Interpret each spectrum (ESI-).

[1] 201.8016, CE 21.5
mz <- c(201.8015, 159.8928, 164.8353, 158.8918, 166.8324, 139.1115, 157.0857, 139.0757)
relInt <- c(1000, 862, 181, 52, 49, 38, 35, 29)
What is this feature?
Likely inorganic or metal-containing ion. (p = 0.80) The spectrum may be mixed. Eluted at 33.8 min.

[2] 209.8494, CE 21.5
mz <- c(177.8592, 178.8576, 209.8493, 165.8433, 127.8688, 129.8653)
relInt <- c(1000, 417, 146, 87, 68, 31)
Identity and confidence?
Likely inorganic or metal-containing ion. (p = 0.80). Eluted at 33.7 min.

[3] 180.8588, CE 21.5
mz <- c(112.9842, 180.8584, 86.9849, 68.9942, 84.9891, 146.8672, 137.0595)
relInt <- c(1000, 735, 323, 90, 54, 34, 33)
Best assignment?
Likely inorganic or metal-containing ion. (p = 0.80) The spectrum may be mixed. Eluted at 33.7 min.

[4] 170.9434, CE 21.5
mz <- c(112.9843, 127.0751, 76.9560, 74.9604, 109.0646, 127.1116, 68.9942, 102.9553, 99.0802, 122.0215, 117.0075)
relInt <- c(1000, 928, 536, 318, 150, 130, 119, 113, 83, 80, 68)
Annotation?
Likely inorganic or metal-containing ion. (p = 0.80) The spectrum may be mixed. Eluted at 33.8 min.

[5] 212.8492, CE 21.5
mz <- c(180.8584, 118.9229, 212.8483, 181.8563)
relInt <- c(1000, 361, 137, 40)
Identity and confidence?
Likely inorganic or metal-containing ion. (p = 0.80) The spectrum may be mixed. Eluted at 33.7 min.

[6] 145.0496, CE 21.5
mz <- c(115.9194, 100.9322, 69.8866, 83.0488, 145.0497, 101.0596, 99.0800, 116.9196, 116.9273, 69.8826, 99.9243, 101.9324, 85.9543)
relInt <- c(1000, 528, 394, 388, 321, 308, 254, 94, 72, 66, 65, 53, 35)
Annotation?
Likely inorganic or metal-containing ion. A better scan would help confirm this. (p = 0.78) The spectrum may be mixed. Eluted at 33.8 min.

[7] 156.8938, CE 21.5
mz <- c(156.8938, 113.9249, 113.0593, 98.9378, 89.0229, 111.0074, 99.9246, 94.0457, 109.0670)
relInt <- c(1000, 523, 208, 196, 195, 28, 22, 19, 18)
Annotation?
Likely inorganic or metal-containing ion. (p = 0.80) The spectrum may be mixed. Eluted at 33.6 min.

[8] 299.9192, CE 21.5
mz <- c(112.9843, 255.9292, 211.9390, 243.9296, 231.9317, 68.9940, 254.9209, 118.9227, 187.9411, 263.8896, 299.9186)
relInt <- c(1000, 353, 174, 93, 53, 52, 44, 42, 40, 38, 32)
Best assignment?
Likely inorganic or metal-containing ion. (p = 0.80). Eluted at 33.7 min.

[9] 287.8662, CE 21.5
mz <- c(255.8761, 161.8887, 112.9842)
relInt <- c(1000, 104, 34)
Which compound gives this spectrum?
Likely inorganic or metal-containing ion. A better scan would help confirm this. (p = 0.78). Eluted at 33.7 min.

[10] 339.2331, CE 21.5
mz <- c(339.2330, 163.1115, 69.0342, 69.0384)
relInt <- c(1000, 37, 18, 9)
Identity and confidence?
C23H31O2-; most likely C23H32O2 as [M-H]-. No structure assigned. Eluted at 33.7 min.

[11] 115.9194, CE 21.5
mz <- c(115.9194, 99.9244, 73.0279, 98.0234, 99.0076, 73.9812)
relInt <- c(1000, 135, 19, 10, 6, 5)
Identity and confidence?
Likely inorganic or metal-containing ion. (p = 0.80). Eluted at 33.7 min.

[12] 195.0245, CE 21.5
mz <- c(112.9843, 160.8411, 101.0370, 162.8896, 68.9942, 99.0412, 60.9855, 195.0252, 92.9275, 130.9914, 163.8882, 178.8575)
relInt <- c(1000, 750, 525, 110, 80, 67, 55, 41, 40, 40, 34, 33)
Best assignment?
Likely inorganic or metal-containing ion. (p = 0.80). Eluted at 33.7 min.

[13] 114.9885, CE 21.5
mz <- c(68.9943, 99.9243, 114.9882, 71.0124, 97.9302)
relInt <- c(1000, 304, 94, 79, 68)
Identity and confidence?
Likely inorganic or metal-containing ion. A better scan would help confirm this. (p = 0.78). Eluted at 33.7 min.

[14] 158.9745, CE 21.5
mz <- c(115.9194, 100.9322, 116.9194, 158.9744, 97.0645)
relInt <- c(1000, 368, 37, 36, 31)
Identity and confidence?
Likely inorganic or metal-containing ion. (p = 0.80). Eluted at 33.8 min.

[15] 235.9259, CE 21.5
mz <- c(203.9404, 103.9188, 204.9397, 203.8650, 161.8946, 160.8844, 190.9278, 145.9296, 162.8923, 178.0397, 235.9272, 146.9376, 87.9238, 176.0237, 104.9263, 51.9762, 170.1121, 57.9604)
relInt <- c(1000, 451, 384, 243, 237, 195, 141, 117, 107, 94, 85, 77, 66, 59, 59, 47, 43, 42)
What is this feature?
Likely inorganic or metal-containing ion. (p = 0.80). Eluted at 33.7 min.

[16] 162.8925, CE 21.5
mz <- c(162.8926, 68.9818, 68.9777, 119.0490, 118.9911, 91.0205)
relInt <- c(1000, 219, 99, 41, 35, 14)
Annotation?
Likely inorganic or metal-containing ion. A better scan would help confirm this. (p = 0.78). Eluted at 33.7 min.

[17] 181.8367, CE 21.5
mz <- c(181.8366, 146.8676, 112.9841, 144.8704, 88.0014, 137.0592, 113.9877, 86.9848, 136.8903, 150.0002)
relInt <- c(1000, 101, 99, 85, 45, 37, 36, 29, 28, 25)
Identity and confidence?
Likely inorganic or metal-containing ion. (p = 0.80). Eluted at 33.8 min.

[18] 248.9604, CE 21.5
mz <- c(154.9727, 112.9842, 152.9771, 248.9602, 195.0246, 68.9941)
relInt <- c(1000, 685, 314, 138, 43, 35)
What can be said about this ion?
Likely inorganic or metal-containing ion. (p = 0.80). Eluted at 33.7 min.

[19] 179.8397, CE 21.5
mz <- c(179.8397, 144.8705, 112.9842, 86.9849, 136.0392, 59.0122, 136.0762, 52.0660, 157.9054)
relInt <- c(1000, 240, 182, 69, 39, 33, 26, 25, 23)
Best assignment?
Likely inorganic or metal-containing ion. (p = 0.80). Eluted at 33.6 min.

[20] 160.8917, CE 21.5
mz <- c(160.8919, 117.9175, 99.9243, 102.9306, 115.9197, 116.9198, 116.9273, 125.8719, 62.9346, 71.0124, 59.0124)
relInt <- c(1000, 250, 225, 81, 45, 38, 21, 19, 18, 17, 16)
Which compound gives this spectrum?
Likely inorganic or metal-containing ion. (p = 0.80) The spectrum may be mixed. Eluted at 33.8 min.

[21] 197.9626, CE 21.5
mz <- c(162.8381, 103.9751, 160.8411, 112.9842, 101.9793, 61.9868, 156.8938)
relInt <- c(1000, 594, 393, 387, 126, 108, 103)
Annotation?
Likely inorganic or metal-containing ion. (p = 0.80) The spectrum may be mixed. Eluted at 33.7 min.

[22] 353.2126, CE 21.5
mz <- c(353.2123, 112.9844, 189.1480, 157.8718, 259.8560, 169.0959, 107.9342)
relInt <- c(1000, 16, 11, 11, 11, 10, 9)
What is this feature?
Tentative composition C23H29O3-. A better scan would help confirm this. Eluted at 33.8 min.

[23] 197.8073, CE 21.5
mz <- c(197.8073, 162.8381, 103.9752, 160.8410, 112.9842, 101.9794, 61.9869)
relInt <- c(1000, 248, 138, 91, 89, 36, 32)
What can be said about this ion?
Likely inorganic or metal-containing ion. (p = 0.80). Eluted at 33.8 min.

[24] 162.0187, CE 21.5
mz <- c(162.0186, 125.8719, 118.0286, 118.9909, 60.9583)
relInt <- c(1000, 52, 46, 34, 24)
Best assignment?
Likely inorganic or metal-containing ion. A better scan would help confirm this. (p = 0.78). Eluted at 33.7 min.

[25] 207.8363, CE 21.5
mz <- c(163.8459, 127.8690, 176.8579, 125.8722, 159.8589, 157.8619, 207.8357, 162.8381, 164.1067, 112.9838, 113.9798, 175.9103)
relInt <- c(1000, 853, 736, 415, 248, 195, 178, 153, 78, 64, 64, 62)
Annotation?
Likely inorganic or metal-containing ion. (p = 0.80) The spectrum may be mixed. Eluted at 33.6 min.

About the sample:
Species: Solanum lycopersicum
Acquired on: Thermo Q Exactive Plus Orbitrap
Method: C30 reversed phase, negative mode
Treatment: hypoxia (48 h waterlogging)
Material: roots
Strain: Moneymaker
Extract: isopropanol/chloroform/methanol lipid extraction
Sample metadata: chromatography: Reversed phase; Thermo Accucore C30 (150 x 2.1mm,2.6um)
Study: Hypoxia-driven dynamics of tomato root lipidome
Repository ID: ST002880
